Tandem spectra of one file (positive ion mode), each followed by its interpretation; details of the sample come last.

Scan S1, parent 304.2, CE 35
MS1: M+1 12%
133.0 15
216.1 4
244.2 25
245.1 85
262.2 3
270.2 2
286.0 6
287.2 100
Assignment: Ion formula probably C14H26NO6+. This spectrum alone may not be enough to confirm it. Eluted at 1822 s.

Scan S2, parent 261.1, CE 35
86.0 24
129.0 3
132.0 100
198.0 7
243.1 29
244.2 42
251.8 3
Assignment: Ion formula probably C11H21N2O5+. This spectrum alone may not be enough to confirm it. Eluted at 1905 s.

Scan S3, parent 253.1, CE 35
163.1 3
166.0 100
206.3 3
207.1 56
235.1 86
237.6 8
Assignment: Ion formula probably C12H17N2O4+. This spectrum alone may not be enough to confirm it. Eluted at 1887 s.

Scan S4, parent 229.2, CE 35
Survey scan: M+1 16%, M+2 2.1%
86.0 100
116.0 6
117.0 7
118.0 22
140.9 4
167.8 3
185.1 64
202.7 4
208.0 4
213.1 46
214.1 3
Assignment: Ion formula probably C11H21N2O3+. This spectrum alone may not be enough to confirm it. Estimated probability 0.81. Eluted at 1808 s.
Possible structures for C11H20N2O3 [M+H]+ (probability): H-Ile-Pro-OH, CCC(C)C(N)C(=O)N1CCCC1C(=O)O (0.14); Leucylproline, CC(C)CC(N)C(=O)N1CCCC1C(=O)O (0.10); other (0.76)

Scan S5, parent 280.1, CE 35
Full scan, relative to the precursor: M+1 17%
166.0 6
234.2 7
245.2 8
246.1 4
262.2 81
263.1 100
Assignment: Ion formula probably C13H18N3O4+. This spectrum alone may not be enough to confirm it. Eluted at 1902 s.

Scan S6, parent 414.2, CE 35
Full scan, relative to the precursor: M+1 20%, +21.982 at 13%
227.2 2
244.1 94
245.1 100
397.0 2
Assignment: Ion formula probably C18H32N5O6+. This spectrum alone may not be enough to confirm it. Estimated probability 0.62. Eluted at 1820 s.

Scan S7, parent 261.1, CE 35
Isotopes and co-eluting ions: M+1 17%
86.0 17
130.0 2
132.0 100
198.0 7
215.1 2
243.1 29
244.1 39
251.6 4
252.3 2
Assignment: Ion formula probably C11H21N2O5+. This spectrum alone may not be enough to confirm it. Eluted at 1903 s.

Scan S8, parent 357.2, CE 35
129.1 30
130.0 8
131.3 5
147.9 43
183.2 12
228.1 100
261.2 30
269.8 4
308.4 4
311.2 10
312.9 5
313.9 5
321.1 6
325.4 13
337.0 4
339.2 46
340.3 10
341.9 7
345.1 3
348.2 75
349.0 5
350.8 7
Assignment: Ion formula probably C16H29N4O5+. This spectrum alone may not be enough to confirm it. Eluted at 1836 s.

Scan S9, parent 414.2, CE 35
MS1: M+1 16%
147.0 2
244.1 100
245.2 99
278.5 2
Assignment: Ion formula probably C18H32N5O6+. This spectrum alone may not be enough to confirm it. Estimated probability 0.67. Eluted at 1818 s.

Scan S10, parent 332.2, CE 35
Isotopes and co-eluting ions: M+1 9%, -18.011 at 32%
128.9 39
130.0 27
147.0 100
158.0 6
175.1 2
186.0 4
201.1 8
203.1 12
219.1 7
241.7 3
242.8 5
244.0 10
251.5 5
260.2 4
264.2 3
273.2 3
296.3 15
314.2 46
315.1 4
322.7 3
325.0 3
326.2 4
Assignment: Ion formula probably C15H30N3O5+. This spectrum alone may not be enough to confirm it. Eluted at 1904 s.

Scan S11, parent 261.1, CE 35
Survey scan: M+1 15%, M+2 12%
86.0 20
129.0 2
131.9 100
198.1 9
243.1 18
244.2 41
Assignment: Ion formula probably C11H21N2O5+. This spectrum alone may not be enough to confirm it. Eluted at 1874 s.

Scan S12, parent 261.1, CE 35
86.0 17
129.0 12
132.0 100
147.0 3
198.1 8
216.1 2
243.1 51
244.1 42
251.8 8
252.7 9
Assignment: Ion formula probably C11H21N2O5+. This spectrum alone may not be enough to confirm it. Eluted at 1848 s.

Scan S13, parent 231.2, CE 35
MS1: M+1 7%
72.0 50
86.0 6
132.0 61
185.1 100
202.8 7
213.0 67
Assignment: Ion formula probably C11H23N2O3+. This spectrum alone may not be enough to confirm it. Eluted at 1906 s.

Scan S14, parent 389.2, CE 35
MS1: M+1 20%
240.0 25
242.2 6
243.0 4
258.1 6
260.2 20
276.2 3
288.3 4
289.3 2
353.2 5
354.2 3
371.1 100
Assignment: Ion formula probably C16H29N4O7+. This spectrum alone may not be enough to confirm it. Eluted at 1846 s.

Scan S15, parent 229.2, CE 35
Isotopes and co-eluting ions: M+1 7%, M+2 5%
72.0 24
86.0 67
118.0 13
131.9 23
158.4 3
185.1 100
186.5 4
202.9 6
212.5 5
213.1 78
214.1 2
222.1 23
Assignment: Ion formula probably C11H21N2O3+. This spectrum alone may not be enough to confirm it. Eluted at 1832 s.

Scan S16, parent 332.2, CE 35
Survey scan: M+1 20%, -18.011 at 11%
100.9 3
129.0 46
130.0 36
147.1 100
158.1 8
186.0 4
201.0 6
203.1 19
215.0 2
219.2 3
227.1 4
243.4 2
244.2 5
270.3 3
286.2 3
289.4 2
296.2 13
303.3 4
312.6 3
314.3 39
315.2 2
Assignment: Ion formula probably C15H30N3O5+. This spectrum alone may not be enough to confirm it. Eluted at 1905 s.

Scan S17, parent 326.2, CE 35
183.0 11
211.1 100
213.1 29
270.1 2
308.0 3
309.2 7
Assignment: Ion formula probably C16H28N3O4+. This spectrum alone may not be enough to confirm it. Eluted at 1830 s.

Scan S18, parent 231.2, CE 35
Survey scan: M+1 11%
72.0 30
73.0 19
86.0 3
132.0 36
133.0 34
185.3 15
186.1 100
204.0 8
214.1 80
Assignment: Ion formula probably C11H23N2O3+. This spectrum alone may not be enough to confirm it. Eluted at 1902 s.

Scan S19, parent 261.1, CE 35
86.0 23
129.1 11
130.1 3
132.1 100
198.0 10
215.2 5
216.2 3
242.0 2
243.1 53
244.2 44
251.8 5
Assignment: Ion formula probably C11H21N2O5+. This spectrum alone may not be enough to confirm it. Estimated probability 0.66. Eluted at 1850 s.
Possible structures for C11H20N2O5 [M+H]+ (probability): gamma-Glutamylleucine, CC(C)CC(NC(=O)CCC(N)C(=O)O)C(=O)O (0.31); gamma-Glu-Ile, CCC(C)C(NC(=O)CCC(N)C(=O)O)C(=O)O (0.12); 2-[[(4S)-4-amino-4-carboxybutanoyl]amino]hexanoic acid, CCCCC(NC(=O)CCC(N)C(=O)O)C(=O)O (0.04); other (0.53)

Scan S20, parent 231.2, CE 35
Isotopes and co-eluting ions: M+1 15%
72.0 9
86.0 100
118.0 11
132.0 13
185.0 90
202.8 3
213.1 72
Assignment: Ion formula probably C11H23N2O3+. This spectrum alone may not be enough to confirm it. Eluted at 1858 s.

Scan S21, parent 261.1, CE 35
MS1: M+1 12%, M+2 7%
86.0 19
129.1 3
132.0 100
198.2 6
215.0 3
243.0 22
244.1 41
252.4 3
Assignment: Ion formula probably C11H21N2O5+. This spectrum alone may not be enough to confirm it. Eluted at 1875 s.

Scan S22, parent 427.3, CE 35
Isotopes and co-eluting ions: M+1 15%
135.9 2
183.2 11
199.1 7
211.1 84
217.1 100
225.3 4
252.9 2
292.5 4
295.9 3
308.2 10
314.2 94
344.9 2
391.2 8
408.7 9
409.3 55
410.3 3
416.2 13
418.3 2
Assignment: Ion formula probably C20H35N4O6+. This spectrum alone may not be enough to confirm it. Estimated probability 0.78. Eluted at 1853 s.

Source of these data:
Listed for the study as a whole: food metagenome, blank sample
Mass spectrometer: LTQ-FT (Thermo Fisher Scientific)
Sample: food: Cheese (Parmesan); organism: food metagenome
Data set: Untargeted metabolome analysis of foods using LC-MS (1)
